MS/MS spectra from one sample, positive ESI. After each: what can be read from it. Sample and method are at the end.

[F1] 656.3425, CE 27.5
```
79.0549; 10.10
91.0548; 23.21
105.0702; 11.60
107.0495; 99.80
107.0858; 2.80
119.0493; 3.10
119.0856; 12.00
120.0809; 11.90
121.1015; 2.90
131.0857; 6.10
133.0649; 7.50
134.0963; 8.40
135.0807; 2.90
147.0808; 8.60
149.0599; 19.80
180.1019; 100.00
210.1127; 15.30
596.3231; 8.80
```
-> Formula candidates: C36H50NO10+ 0.57. If C36H50NO10+: fragments: 596.3231 C34H46NO8+, 210.1127 C11H16NO3+, 180.1019 C10H14NO2+, 149.0599 C9H9O2+, 147.0808 C10H11O+, 133.0649 C9H9O+, 131.0857 C10H11+, 119.0856 C9H11+, 107.0495 C7H7O+, 105.0702 C8H9+, 91.0548 C7H7+, 79.0549 C6H7+. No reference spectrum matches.

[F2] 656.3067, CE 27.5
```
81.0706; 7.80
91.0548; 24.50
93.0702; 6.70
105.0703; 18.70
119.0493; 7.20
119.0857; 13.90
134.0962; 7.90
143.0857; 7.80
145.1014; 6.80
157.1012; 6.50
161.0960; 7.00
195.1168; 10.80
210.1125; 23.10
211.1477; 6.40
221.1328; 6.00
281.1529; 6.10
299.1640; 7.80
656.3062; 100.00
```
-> Best ion formula, uncertain: C35H46NO11+.
Fragment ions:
  81.0706 C6H9+
  91.0548 C7H7+
  93.0702 C7H9+
  105.0703 C8H9+
  119.0493 C8H7O+
  119.0857 C9H11+
  134.0962 C9H12N+
  143.0857 C11H11+
  145.1014 C11H13+
  157.1012 C12H13+
  161.0960 C11H13O+
  195.1168 C15H15+
  210.1125 C11H16NO3+
  211.1477 C16H19+
  221.1328 C17H17+
  281.1529 C19H21O2+
  299.1640 C19H23O3+
  656.3062 precursor

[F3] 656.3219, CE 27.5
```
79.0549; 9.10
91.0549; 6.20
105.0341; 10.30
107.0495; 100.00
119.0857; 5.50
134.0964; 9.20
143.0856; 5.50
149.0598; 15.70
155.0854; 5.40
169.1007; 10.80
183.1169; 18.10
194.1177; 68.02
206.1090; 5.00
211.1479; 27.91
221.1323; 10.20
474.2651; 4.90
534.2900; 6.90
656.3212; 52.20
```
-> Low-mass fragments fit 155.0854 C12H11+, 143.0856 C11H11+, 134.0964 C9H12N+, 119.0857 C9H11+, 107.0495 C7H7O+. Formula: undetermined. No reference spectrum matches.

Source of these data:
Study organism: Taxus wallichiana var. chinensis
Instrument: Q Exactive
Study: Reference metabolome of Taxus wallichiana var. chinensis, several tissues, redundant spectra removed
